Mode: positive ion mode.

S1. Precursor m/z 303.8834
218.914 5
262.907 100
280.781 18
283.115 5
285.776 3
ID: Reads as inorganic or metal-containing ion. Confidence 0.65. Retention time: 105.2 min. Collision energy 35.

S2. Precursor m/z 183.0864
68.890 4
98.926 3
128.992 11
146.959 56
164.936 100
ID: Ion formula probably C6H15O6+. A better scan would help confirm this. Much of the strong signal is not assigned to this ion. Retention time: 97.2 min. Collision energy 35.

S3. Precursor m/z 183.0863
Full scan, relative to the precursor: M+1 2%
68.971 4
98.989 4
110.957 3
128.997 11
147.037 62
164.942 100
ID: Ion formula probably C6H15O6+. A better scan would help confirm this. Much of the strong signal is not assigned to this ion. Retention time: 89.8 min. Collision energy 35.

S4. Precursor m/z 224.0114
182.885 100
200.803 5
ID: Reads as inorganic or metal-containing ion. Confidence 0.65. Retention time: 105.1 min. Collision energy 35.

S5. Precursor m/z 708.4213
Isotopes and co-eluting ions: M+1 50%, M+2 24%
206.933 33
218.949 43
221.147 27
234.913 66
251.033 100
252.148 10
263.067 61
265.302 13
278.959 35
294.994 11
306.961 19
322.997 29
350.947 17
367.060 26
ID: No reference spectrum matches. Formula candidates: C31H68NO12P2+, score 0.08. Retention time: 101.8 min. Collision energy 35.

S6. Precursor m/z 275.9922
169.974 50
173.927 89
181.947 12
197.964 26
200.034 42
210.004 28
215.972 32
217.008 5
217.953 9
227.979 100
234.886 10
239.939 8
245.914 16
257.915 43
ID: Reads as inorganic or metal-containing ion. Confidence 0.65. Retention time: 105.4 min. Collision energy 35.

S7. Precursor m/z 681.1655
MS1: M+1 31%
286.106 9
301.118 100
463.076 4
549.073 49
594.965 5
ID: Ion formula probably C30H33O18+. A better scan would help confirm this. Much of the strong signal is not assigned to this ion. Retention time: 105.1 min. Collision energy 35.

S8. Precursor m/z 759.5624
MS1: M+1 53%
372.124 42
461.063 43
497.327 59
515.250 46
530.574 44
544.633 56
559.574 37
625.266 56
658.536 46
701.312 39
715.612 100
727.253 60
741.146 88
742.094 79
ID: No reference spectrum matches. No formula scored well. Retention time: 90.5 min. Collision energy 35.

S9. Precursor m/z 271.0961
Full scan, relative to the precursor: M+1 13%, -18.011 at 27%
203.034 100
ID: [M+H]+ of C16H14O4; best candidate, uncertain: Imperatorin, CC(C)=CCOc1c2occc2cc2ccc(=O)oc12. Likely class: Coumarins and derivatives. Confidence 0.56. Retention time: 89.0 min. Collision energy 35.
Ranked candidates for C16H14O4 [M+H]+: Imperatorin, CC(C)=CCOc1c2occc2cc2ccc(=O)oc12 0.56 | isoimperatorin, CC(C)=CCOc1c2ccoc2cc2oc(=O)ccc12 0.15 | other 0.29

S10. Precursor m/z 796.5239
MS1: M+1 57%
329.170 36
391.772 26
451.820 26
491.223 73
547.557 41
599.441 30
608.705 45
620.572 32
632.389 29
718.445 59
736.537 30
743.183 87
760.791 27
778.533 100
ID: Ion formula probably C42H80KNO8P+. Another ion of the same compound would help confirm this. Much of the strong signal is not assigned to this ion. Retention time: 96.8 min. Collision energy 35.

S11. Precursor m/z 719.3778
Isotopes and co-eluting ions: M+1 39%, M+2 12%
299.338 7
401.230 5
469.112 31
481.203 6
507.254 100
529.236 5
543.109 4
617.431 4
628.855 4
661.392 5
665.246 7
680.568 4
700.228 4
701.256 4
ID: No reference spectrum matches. Formula candidates: C34H59N2O12S+, score 0.30. Retention time: 95.1 min. Collision energy 35.

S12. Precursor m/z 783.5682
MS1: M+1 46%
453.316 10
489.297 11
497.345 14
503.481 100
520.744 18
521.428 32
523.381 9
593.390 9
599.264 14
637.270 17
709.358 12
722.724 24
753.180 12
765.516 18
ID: Ion formula probably C44H81NO8P+. The selected precursor is its M+1 isotope peak. Retention time: 96.8 min. Collision energy 35.

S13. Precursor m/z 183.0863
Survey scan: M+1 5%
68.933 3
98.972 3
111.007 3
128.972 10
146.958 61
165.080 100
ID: Ion formula probably C6H15O6+. Much of the strong signal is not assigned to this ion. Retention time: 92.6 min. Collision energy 35.

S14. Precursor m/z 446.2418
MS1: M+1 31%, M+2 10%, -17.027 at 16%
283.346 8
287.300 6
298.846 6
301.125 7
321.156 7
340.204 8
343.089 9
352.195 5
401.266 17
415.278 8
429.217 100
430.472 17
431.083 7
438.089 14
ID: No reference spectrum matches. Formula candidates: C27H32N3O3+, score 0.20. Retention time: 89.8 min. Collision energy 35.

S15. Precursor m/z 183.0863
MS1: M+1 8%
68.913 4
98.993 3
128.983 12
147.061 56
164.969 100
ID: Ion formula probably C6H15O6+. A better scan would help confirm this. Much of the strong signal is not assigned to this ion. Retention time: 94.9 min. Collision energy 35.

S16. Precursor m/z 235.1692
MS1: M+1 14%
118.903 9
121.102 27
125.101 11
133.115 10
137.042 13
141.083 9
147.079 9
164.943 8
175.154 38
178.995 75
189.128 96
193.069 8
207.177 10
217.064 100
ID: Fragment formulas: 189.128 C13H17O+, 121.102 C9H13+. Ion formula probably C15H23O2+. Much of the strong signal is not assigned to this ion. Retention time: 91.0 min. Collision energy 35.

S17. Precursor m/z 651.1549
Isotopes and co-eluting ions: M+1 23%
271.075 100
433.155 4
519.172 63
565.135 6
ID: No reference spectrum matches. Formula candidates: C23H32N4O16P+, score 0.08. Retention time: 92.3 min. Collision energy 35.

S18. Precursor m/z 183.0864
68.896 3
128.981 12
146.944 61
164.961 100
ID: Ion formula probably C6H15O6+. Much of the strong signal is not assigned to this ion. Retention time: 94.4 min. Collision energy 35.

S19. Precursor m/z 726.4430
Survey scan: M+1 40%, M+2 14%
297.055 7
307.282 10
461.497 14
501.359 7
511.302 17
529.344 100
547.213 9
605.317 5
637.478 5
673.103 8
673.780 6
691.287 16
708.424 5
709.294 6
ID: Ion formula probably C38H64NO12+. Confidence 0.54. Retention time: 90.6 min. Collision energy 35.

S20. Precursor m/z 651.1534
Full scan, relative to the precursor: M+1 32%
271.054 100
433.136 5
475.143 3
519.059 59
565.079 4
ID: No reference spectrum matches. Formula candidates: C22H36O20P+, score 0.65. Top candidate: [M+H]+ of C22H35O20P. If C22H36O20P+: fragments: 565.079 C17H26O19P+, 519.059 C12H24O20P+, 433.136 C18H25O12+. Retention time: 90.4 min. Collision energy 35.

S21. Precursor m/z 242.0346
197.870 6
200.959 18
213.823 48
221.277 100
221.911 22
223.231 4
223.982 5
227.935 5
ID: Reads as inorganic or metal-containing ion. Confidence 0.65. Retention time: 105.1 min. Collision energy 35.

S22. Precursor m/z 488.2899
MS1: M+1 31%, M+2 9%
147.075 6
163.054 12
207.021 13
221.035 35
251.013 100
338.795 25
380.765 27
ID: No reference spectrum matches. No formula scored well. Retention time: 103.9 min. Collision energy 35.

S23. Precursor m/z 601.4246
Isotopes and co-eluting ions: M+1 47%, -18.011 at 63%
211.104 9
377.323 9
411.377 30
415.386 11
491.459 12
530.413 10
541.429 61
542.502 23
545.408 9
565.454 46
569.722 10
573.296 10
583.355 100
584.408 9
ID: Ion formula probably C40H57O4+. A better scan would help confirm this. Much of the strong signal is not assigned to this ion. Retention time: 91.5 min. Collision energy 35.

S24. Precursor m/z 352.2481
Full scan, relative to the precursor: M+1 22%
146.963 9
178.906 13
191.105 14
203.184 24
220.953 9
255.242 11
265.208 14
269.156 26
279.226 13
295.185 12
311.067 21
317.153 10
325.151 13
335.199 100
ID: Ion formula probably C20H34NO4+. Much of the strong signal is not assigned to this ion. Retention time: 90.7 min. Collision energy 35.

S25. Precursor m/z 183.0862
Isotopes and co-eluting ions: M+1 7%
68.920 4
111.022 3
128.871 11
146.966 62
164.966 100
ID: Ion formula probably C6H15O6+. Much of the strong signal is not assigned to this ion. Retention time: 91.2 min. Collision energy 35.

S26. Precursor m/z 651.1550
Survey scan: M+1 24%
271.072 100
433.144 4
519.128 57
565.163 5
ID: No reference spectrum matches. Formula candidates: C23H32N4O16P+, score 0.09. Retention time: 89.0 min. Collision energy 35.

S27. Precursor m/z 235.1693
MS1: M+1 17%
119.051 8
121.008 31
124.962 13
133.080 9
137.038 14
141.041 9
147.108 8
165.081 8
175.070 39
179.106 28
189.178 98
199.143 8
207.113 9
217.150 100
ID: Ion formula probably C15H23O2+. Much of the strong signal is not assigned to this ion. Retention time: 90.7 min. Collision energy 35.

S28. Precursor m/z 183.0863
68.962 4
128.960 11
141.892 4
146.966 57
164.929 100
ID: Ion formula probably C6H15O6+. Much of the strong signal is not assigned to this ion. Retention time: 97.6 min. Collision energy 35.

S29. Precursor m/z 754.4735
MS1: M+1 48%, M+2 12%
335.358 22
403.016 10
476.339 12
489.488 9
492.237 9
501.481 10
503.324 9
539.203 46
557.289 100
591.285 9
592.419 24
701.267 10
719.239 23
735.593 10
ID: Assigned ions: 592.419 C34H58NO7+, 476.339 C28H46NO5+. Ion formula probably C40H68NO12+. Much of the strong signal is not assigned to this ion. Retention time: 97.3 min. Collision energy 35.

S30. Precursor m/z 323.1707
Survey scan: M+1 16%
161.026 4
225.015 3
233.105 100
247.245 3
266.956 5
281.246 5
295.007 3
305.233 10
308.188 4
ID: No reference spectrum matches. Formula candidates: C15H23N4O4+, score 0.11. Retention time: 100.2 min. Collision energy 35.

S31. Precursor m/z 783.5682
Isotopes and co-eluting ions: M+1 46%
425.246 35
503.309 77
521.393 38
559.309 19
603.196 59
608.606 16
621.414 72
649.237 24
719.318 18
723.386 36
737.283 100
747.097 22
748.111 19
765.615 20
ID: Ion formula probably C44H81NO8P+. The selected precursor is its M+1 isotope peak. Retention time: 95.0 min. Collision energy 35.

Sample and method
Listed for the study as a whole: Petroselinum crispum, blank sample
Instrument: LTQ-FT (Thermo Fisher Scientific)
Sample: treatment: greenhouse grown, 15N labeled; tissue: shoot; organism: Petroselinum crispum; cultivar: Paramount
Title: LC-MS analysis of parsley
